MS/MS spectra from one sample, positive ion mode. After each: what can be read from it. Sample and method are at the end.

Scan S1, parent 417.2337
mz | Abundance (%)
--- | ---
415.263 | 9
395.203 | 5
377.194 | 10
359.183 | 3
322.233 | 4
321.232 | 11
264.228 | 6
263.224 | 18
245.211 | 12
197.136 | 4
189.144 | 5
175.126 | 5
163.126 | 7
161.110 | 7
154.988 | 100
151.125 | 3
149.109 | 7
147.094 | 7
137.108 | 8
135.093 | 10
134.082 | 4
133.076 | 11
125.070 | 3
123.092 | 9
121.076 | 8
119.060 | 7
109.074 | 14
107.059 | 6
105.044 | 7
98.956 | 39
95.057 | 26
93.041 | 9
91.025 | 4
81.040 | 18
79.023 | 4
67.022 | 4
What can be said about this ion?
Small ions: 137.108 C8H13N2+, 133.076 C8H9N2+, 123.092 C7H11N2+, 121.076 C7H9N2+, 119.060 C7H7N2+. No formula scored well. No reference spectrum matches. Retention 305 s.

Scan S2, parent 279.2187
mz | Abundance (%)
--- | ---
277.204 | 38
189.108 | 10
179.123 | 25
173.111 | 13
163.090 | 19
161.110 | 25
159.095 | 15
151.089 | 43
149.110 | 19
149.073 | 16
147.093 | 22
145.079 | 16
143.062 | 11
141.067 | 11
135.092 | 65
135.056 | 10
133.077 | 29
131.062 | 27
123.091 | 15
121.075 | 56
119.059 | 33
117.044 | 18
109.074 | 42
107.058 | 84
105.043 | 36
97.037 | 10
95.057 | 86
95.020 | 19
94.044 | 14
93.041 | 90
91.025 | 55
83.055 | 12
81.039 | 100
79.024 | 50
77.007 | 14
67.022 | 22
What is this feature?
Small ions: 123.091 C7H11N2+, 121.075 C7H9N2+. No formula scored well. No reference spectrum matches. Retention 308 s.

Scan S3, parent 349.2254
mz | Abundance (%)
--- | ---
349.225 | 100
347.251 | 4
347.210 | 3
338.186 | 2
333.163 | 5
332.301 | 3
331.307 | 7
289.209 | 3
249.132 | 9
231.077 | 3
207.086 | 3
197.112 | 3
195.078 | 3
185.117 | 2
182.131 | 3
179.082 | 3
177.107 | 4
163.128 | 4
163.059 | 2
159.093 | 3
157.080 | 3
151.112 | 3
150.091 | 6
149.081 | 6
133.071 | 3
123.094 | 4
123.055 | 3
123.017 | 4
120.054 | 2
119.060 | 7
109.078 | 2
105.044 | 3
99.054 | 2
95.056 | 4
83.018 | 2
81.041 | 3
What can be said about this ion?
Small ions: 151.112 C10H15O+, 119.060 C7H7N2+. No formula scored well. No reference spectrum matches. Retention 308 s.

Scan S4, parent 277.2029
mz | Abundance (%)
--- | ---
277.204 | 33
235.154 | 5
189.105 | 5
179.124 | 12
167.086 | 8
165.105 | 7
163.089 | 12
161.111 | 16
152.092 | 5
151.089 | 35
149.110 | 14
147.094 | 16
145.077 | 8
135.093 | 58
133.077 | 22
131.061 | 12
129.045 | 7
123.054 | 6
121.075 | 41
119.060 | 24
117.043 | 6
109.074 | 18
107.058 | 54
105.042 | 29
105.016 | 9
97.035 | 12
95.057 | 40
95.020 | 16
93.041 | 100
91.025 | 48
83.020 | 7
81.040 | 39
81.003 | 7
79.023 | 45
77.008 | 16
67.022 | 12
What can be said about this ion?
Small ions: 131.061 C8H7N2+, 119.060 C7H7N2+. No formula scored well. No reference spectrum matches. Retention 309 s.

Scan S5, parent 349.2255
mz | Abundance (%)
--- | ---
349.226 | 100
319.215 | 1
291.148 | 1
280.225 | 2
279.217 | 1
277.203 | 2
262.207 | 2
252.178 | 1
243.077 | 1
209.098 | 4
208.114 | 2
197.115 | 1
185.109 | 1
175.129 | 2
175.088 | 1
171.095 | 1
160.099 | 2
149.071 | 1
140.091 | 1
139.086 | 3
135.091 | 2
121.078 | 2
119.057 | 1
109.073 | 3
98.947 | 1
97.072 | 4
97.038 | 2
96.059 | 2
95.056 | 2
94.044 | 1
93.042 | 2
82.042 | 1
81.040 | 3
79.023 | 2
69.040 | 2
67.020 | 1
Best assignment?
Precursor loses CH2O to 319.215. Small ions: 135.091 C8H11N2+. No formula scored well. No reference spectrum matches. Retention 316 s.

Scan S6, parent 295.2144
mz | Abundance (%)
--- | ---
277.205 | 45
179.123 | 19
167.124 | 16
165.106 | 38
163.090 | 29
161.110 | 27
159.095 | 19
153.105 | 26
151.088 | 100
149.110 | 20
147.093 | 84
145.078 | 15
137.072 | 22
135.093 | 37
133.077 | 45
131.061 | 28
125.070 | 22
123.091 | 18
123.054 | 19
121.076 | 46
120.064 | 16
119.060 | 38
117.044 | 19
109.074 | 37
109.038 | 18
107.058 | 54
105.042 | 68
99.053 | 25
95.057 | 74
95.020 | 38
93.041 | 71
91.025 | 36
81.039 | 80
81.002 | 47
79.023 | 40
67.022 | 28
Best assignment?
Small ions: 131.061 C8H7N2+, 123.091 C7H11N2+, 121.076 C7H9N2+, 119.060 C7H7N2+. No formula scored well. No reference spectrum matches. Retention 318 s.

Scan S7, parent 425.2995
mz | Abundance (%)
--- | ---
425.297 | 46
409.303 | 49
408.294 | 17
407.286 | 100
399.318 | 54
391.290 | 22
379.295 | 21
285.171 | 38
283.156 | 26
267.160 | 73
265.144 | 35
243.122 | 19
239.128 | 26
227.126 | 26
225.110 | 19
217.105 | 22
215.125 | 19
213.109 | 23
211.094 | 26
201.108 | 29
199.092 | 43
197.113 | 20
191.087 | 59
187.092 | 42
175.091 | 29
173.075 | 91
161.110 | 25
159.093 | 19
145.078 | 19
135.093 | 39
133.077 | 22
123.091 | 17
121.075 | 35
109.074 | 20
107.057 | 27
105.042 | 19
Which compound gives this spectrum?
Precursor loses H2O to 407.286. Small ions: 123.091 C7H11N2+. No formula scored well. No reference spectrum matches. Retention 319 s.

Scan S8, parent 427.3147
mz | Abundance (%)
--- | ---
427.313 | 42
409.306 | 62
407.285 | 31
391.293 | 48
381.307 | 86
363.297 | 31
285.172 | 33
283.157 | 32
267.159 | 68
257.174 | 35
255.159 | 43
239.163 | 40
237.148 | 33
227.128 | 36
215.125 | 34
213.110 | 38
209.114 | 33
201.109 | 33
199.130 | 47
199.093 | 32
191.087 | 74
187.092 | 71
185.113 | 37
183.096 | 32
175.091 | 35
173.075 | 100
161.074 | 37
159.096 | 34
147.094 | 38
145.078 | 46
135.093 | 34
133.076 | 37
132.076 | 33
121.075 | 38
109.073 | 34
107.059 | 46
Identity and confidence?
Precursor loses 2 H2O to 391.293, CH2O2 to 381.307, CH2O2 + H2O to 363.297. Small ions: 133.076 C8H9N2+, 121.075 C7H9N2+. No formula scored well. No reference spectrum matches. Retention 320 s.

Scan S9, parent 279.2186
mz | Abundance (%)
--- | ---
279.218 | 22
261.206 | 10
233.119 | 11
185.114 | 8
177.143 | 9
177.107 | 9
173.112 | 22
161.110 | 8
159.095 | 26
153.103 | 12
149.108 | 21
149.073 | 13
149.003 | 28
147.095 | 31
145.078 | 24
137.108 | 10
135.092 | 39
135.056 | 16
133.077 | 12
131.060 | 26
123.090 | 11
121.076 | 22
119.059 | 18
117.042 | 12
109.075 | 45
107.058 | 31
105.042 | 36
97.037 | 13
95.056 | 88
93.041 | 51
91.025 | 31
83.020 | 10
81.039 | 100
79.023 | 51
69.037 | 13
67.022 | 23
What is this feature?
Small ions: 153.103 C8H13N2O+, 137.108 C8H13N2+, 135.092 C8H11N2+, 121.076 C7H9N2+. No formula scored well. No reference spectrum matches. Retention 323 s.

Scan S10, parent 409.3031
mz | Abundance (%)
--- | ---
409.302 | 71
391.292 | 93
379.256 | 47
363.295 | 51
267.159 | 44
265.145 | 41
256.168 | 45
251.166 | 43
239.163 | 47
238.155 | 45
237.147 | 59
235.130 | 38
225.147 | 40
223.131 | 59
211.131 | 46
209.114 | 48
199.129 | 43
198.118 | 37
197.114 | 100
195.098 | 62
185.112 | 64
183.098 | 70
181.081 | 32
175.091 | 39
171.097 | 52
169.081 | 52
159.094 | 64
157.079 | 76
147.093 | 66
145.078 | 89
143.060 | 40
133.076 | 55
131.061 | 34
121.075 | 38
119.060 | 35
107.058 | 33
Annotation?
Precursor loses H2O to 391.292, CH2O2 to 363.295. Small ions: 143.060 C9H7N2+, 133.076 C8H9N2+, 121.075 C7H9N2+, 119.060 C7H7N2+. No formula scored well. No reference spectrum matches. Retention 331 s.

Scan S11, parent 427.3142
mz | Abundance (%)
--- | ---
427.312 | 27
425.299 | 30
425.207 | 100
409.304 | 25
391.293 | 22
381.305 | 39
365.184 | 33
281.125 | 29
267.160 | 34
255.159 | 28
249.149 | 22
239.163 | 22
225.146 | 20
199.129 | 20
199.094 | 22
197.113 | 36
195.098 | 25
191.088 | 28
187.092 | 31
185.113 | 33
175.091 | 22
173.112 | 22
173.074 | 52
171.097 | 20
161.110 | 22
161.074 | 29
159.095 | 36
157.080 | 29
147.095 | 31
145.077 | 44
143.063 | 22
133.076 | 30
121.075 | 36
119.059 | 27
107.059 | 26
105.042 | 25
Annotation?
Precursor loses 2 H2O to 391.293. Small ions: 133.076 C8H9N2+, 121.075 C7H9N2+. No formula scored well. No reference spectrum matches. Retention 338 s.

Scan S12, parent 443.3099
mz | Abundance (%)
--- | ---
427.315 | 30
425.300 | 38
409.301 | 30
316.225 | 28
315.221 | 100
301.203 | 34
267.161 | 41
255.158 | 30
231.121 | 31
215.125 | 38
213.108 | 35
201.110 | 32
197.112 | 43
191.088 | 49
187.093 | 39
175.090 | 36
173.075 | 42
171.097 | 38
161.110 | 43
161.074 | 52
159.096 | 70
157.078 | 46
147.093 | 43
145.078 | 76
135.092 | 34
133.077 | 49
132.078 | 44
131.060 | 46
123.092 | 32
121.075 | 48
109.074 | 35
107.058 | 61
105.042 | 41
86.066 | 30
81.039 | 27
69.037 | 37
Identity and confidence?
Precursor loses H2O to 425.300. Small ions: 135.092 C8H11N2+, 131.060 C8H7N2+, 123.092 C7H11N2+, 121.075 C7H9N2+. No formula scored well. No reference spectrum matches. Retention 339 s.

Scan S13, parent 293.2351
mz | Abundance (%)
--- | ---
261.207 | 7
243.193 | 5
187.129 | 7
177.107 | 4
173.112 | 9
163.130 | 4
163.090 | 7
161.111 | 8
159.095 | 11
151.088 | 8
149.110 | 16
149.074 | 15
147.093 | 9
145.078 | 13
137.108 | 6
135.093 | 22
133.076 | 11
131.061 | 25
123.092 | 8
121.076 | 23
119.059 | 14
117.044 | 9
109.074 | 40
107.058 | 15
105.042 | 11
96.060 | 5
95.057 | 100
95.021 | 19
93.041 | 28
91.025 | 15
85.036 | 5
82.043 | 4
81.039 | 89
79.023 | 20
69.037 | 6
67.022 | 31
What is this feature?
Small ions: 133.076 C8H9N2+, 123.092 C7H11N2+, 121.076 C7H9N2+. No formula scored well. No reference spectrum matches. Retention 340 s.

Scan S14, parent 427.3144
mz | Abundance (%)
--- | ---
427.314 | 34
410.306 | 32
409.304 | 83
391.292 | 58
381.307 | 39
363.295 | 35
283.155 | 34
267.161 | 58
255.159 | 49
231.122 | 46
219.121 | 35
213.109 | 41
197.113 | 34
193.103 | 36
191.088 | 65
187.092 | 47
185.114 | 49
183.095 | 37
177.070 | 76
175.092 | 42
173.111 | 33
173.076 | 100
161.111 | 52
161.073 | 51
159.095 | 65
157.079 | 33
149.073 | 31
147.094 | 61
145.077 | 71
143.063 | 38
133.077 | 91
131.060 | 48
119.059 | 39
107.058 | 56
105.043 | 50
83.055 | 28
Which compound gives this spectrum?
Precursor loses H2O to 409.304, 2 H2O to 391.292, CH2O2 to 381.307. Small ions: 131.060 C8H7N2+. No formula scored well. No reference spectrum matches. Retention 341 s.

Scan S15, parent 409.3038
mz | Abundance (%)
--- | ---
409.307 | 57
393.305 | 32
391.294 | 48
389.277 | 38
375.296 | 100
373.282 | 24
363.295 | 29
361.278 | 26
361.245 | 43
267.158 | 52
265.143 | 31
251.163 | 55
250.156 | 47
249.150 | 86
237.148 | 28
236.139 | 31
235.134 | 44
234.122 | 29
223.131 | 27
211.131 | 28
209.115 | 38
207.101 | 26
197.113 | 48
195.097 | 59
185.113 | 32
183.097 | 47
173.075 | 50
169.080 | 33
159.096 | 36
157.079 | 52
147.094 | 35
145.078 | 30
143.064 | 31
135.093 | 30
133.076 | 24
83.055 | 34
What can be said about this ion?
Precursor loses H2O to 391.294, 2 H2O to 373.282. Small ions: 133.076 C8H9N2+. No formula scored well. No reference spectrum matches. Retention 343 s.

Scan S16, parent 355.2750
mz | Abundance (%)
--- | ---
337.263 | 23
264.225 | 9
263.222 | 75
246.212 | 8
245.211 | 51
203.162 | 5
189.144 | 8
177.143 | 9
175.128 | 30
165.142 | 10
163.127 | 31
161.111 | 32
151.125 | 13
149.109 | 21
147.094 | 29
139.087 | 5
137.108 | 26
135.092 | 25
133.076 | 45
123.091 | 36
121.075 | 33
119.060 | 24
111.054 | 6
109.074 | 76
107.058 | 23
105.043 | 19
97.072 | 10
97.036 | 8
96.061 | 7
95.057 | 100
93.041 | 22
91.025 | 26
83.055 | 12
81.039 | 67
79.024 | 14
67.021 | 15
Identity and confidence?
Precursor loses H2O to 337.263. Small ions: 139.087 C7H11N2O+, 137.108 C8H13N2+, 135.092 C8H11N2+, 133.076 C8H9N2+, 123.091 C7H11N2+, 121.075 C7H9N2+, 119.060 C7H7N2+. No formula scored well. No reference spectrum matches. Retention 345 s.

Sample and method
Sample origin: Collybia cirrhata
Instrument: impact HD
Sample metadata: extract: methanol; material: mushroom fruiting body tissue; setting: wild collected, mushroom festival, rural
Data set: Mount Pisgah Mushrooms 2019 Samples
Keywords: Mushrooms, Mount Pisgah
